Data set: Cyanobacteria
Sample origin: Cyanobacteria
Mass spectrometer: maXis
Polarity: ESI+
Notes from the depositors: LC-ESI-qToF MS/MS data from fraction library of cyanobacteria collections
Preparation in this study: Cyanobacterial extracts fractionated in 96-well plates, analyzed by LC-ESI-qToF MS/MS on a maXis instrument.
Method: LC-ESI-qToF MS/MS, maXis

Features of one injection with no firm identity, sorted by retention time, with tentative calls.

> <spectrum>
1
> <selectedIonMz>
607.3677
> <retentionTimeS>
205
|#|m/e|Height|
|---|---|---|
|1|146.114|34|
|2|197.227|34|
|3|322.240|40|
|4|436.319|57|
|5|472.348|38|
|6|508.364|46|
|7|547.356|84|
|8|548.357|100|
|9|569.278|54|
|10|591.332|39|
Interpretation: Tentative composition C28H56NaO12+. This ion alone may not settle the call.

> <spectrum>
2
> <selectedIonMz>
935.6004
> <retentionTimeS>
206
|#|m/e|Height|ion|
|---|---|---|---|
|1|437.266|17||
|2|453.297|21||
|3|455.279|14||
|4|469.291|18||
|5|471.305|43||
|6|472.313|12|C21H46NO10+|
|7|487.303|100||
|8|488.306|28||
|9|489.309|13||
|10|623.377|11||
Interpretation: Tentative composition C52H84N2NaO11+. This ion alone may not settle the call. Estimated probability 0.65.

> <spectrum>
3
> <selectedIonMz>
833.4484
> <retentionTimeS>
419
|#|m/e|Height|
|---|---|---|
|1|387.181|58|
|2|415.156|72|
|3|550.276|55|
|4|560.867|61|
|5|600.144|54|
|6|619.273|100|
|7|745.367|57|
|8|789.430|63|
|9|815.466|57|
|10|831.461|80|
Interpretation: Tentative composition C44H66N4NaO8S+. This ion alone may not settle the call. Estimated probability 0.77.

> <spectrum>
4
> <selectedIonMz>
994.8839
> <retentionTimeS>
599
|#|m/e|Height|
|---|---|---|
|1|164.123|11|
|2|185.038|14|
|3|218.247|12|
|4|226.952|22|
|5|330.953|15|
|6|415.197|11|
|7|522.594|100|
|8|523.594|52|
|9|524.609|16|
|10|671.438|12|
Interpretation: Tentative composition C64H116NO6+. Much of the strong signal is not assigned to this ion.
